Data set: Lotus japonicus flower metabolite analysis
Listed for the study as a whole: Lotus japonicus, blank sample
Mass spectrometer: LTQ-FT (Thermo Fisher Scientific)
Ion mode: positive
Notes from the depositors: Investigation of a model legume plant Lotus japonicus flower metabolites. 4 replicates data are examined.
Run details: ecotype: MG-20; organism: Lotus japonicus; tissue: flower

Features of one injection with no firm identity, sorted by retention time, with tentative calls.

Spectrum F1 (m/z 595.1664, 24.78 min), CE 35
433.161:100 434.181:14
Best ion formula, uncertain: C27H31O15+. A better scan would help confirm this. Estimated probability 0.74.

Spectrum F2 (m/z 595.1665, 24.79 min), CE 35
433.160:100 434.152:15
Ion formula C27H31O15+; adduct and structure open. A better scan would help confirm this. Some main peaks are unassigned, so the spectrum may be mixed.

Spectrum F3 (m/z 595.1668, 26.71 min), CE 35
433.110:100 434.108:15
Best ion formula, uncertain: C27H31O15+. A better scan would help confirm this. Estimated probability 0.74.
Assigned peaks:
- 433.110 C21H21O10+

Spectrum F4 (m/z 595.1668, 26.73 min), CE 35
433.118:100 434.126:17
Best ion formula, uncertain: C27H31O15+.

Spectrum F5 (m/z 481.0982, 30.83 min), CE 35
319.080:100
[M+H]+ of C21H20O13; a weak lead is Quercetagitrin, O=c1c(O)c(-c2ccc(O)c(O)c2)oc2cc(OC3OC(CO)C(O)C(O)C3O)c(O)c(O)c12 or something close to it. Class: Flavonoids. A better scan would help confirm this. Estimated probability 0.60.
Possible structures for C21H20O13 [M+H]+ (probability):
- 16% Gossypin, O=c1c(O)c(-c2ccc(O)c(O)c2)oc2c(OC3OC(CO)C(O)C(O)C3O)c(O)cc(O)c12
- 3% Quercetagitrin, O=c1c(O)c(-c2ccc(O)c(O)c2)oc2cc(OC3OC(CO)C(O)C(O)C3O)c(O)c(O)c12
- 81% none of these
Assigned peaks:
- 319.080 C16H15O7+

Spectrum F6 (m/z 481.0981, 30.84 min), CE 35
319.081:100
[M+H]+ of C21H20O13; a weak lead is Quercetagitrin, O=c1c(O)c(-c2ccc(O)c(O)c2)oc2cc(OC3OC(CO)C(O)C(O)C3O)c(O)c(O)c12 or something close to it. Class: Flavonoids. A better scan would help confirm this. Estimated probability 0.60.
Possible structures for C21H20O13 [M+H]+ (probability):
- 16% Gossypin, O=c1c(O)c(-c2ccc(O)c(O)c2)oc2c(OC3OC(CO)C(O)C(O)C3O)c(O)cc(O)c12
- 3% Quercetagitrin, O=c1c(O)c(-c2ccc(O)c(O)c2)oc2cc(OC3OC(CO)C(O)C(O)C3O)c(O)c(O)c12
- 81% none of these
Assigned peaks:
- 319.081 C16H15O7+

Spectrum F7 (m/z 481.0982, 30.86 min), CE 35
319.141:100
Best ion formula, uncertain: C21H21O13+. A better scan would help confirm this. Some main peaks are unassigned, so the spectrum may be mixed.

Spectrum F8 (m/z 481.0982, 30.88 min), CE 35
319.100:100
Best ion formula, uncertain: C21H21O13+. A better scan would help confirm this.

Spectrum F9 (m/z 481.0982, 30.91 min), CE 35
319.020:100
Best ion formula, uncertain: C21H21O13+. A better scan would help confirm this. Some main peaks are unassigned, so the spectrum may be mixed.

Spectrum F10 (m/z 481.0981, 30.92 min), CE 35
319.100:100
Best ion formula, uncertain: C21H21O13+. A better scan would help confirm this.

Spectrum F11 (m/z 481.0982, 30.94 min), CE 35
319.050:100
Best ion formula, uncertain: C21H21O13+. A better scan would help confirm this.

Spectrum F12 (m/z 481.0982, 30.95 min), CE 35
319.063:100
[M+H]+ of C21H20O13; a weak lead is Quercetagitrin, O=c1c(O)c(-c2ccc(O)c(O)c2)oc2cc(OC3OC(CO)C(O)C(O)C3O)c(O)c(O)c12 or something close to it. Class: Flavonoids. A better scan would help confirm this. Estimated probability 0.60.
Possible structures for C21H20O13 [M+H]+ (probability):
- 16% Gossypin, O=c1c(O)c(-c2ccc(O)c(O)c2)oc2c(OC3OC(CO)C(O)C(O)C3O)c(O)cc(O)c12
- 3% Quercetagitrin, O=c1c(O)c(-c2ccc(O)c(O)c2)oc2cc(OC3OC(CO)C(O)C(O)C3O)c(O)c(O)c12
- 81% none of these
Assigned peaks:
- 319.063 C19H11O5+

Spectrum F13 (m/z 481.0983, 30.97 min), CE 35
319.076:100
Best ion formula, uncertain: C21H21O13+. A better scan would help confirm this. Some main peaks are unassigned, so the spectrum may be mixed.

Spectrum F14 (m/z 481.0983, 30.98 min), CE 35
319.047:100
[M+H]+ of C21H20O13; a weak lead is Quercetagitrin, O=c1c(O)c(-c2ccc(O)c(O)c2)oc2cc(OC3OC(CO)C(O)C(O)C3O)c(O)c(O)c12 or something close to it. Class: Flavonoids. A better scan would help confirm this. Estimated probability 0.60.
Possible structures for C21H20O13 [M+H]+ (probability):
- 16% Gossypin, O=c1c(O)c(-c2ccc(O)c(O)c2)oc2c(OC3OC(CO)C(O)C(O)C3O)c(O)cc(O)c12
- 3% Quercetagitrin, O=c1c(O)c(-c2ccc(O)c(O)c2)oc2cc(OC3OC(CO)C(O)C(O)C3O)c(O)c(O)c12
- 81% none of these
Assigned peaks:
- 319.047 C15H11O8+

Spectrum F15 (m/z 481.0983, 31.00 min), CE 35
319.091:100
Best ion formula, uncertain: C21H21O13+. A better scan would help confirm this. Some main peaks are unassigned, so the spectrum may be mixed.

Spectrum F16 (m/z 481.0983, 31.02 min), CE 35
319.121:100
[M+H]+ of C21H20O13; a weak lead is Quercetagitrin, O=c1c(O)c(-c2ccc(O)c(O)c2)oc2cc(OC3OC(CO)C(O)C(O)C3O)c(O)c(O)c12 or something close to it. Class: Flavonoids. A better scan would help confirm this. Estimated probability 0.60.
Possible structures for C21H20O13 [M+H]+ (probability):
- 16% Gossypin, O=c1c(O)c(-c2ccc(O)c(O)c2)oc2c(OC3OC(CO)C(O)C(O)C3O)c(O)cc(O)c12
- 3% Quercetagitrin, O=c1c(O)c(-c2ccc(O)c(O)c2)oc2cc(OC3OC(CO)C(O)C(O)C3O)c(O)c(O)c12
- 81% none of these
Assigned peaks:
- 319.121 C17H19O6+

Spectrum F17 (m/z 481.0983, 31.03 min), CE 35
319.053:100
Best ion formula, uncertain: C21H21O13+. A better scan would help confirm this.

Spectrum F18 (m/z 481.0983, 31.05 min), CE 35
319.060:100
[M+H]+ of C21H20O13; a weak lead is Quercetagitrin, O=c1c(O)c(-c2ccc(O)c(O)c2)oc2cc(OC3OC(CO)C(O)C(O)C3O)c(O)c(O)c12 or something close to it. Class: Flavonoids. A better scan would help confirm this. Estimated probability 0.60.
Possible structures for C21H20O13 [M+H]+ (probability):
- 16% Gossypin, O=c1c(O)c(-c2ccc(O)c(O)c2)oc2c(OC3OC(CO)C(O)C(O)C3O)c(O)cc(O)c12
- 3% Quercetagitrin, O=c1c(O)c(-c2ccc(O)c(O)c2)oc2cc(OC3OC(CO)C(O)C(O)C3O)c(O)c(O)c12
- 81% none of these
Assigned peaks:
- 319.060 C19H11O5+

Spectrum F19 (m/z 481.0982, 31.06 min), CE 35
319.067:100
[M+H]+ of C21H20O13; a weak lead is Quercetagitrin, O=c1c(O)c(-c2ccc(O)c(O)c2)oc2cc(OC3OC(CO)C(O)C(O)C3O)c(O)c(O)c12 or something close to it. Class: Flavonoids. A better scan would help confirm this. Estimated probability 0.60.
Possible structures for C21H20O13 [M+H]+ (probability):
- 16% Gossypin, O=c1c(O)c(-c2ccc(O)c(O)c2)oc2c(OC3OC(CO)C(O)C(O)C3O)c(O)cc(O)c12
- 3% Quercetagitrin, O=c1c(O)c(-c2ccc(O)c(O)c2)oc2cc(OC3OC(CO)C(O)C(O)C3O)c(O)c(O)c12
- 81% none of these
Assigned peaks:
- 319.067 C12H15O10+

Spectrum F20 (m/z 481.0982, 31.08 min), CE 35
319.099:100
[M+H]+ of C21H20O13; a weak lead is Quercetagitrin, O=c1c(O)c(-c2ccc(O)c(O)c2)oc2cc(OC3OC(CO)C(O)C(O)C3O)c(O)c(O)c12 or something close to it. Class: Flavonoids. A better scan would help confirm this. Estimated probability 0.60.
Possible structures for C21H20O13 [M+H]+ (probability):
- 16% Gossypin, O=c1c(O)c(-c2ccc(O)c(O)c2)oc2c(OC3OC(CO)C(O)C(O)C3O)c(O)cc(O)c12
- 3% Quercetagitrin, O=c1c(O)c(-c2ccc(O)c(O)c2)oc2cc(OC3OC(CO)C(O)C(O)C3O)c(O)c(O)c12
- 81% none of these

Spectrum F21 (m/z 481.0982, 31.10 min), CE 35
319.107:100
Best ion formula, uncertain: C21H21O13+. A better scan would help confirm this. Some main peaks are unassigned, so the spectrum may be mixed.

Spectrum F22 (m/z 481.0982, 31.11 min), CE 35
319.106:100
Best ion formula, uncertain: C21H21O13+. A better scan would help confirm this. Some main peaks are unassigned, so the spectrum may be mixed.

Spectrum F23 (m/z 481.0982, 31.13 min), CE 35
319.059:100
[M+H]+ of C21H20O13; a weak lead is Quercetagitrin, O=c1c(O)c(-c2ccc(O)c(O)c2)oc2cc(OC3OC(CO)C(O)C(O)C3O)c(O)c(O)c12 or something close to it. Class: Flavonoids. A better scan would help confirm this. Estimated probability 0.60.
Possible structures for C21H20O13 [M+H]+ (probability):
- 16% Gossypin, O=c1c(O)c(-c2ccc(O)c(O)c2)oc2c(OC3OC(CO)C(O)C(O)C3O)c(O)cc(O)c12
- 3% Quercetagitrin, O=c1c(O)c(-c2ccc(O)c(O)c2)oc2cc(OC3OC(CO)C(O)C(O)C3O)c(O)c(O)c12
- 81% none of these
Assigned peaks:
- 319.059 C19H11O5+

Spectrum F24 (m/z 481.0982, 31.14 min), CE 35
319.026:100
[M+H]+ of C21H20O13; a weak lead is Quercetagitrin, O=c1c(O)c(-c2ccc(O)c(O)c2)oc2cc(OC3OC(CO)C(O)C(O)C3O)c(O)c(O)c12 or something close to it. Class: Flavonoids. A better scan would help confirm this. Estimated probability 0.60.
Possible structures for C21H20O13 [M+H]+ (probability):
- 16% Gossypin, O=c1c(O)c(-c2ccc(O)c(O)c2)oc2c(OC3OC(CO)C(O)C(O)C3O)c(O)cc(O)c12
- 3% Quercetagitrin, O=c1c(O)c(-c2ccc(O)c(O)c2)oc2cc(OC3OC(CO)C(O)C(O)C3O)c(O)c(O)c12
- 81% none of these

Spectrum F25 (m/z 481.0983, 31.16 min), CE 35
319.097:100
[M+H]+ of C21H20O13; a weak lead is Quercetagitrin, O=c1c(O)c(-c2ccc(O)c(O)c2)oc2cc(OC3OC(CO)C(O)C(O)C3O)c(O)c(O)c12 or something close to it. Class: Flavonoids. A better scan would help confirm this. Estimated probability 0.60.
Possible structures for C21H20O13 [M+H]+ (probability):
- 16% Gossypin, O=c1c(O)c(-c2ccc(O)c(O)c2)oc2c(OC3OC(CO)C(O)C(O)C3O)c(O)cc(O)c12
- 3% Quercetagitrin, O=c1c(O)c(-c2ccc(O)c(O)c2)oc2cc(OC3OC(CO)C(O)C(O)C3O)c(O)c(O)c12
- 81% none of these
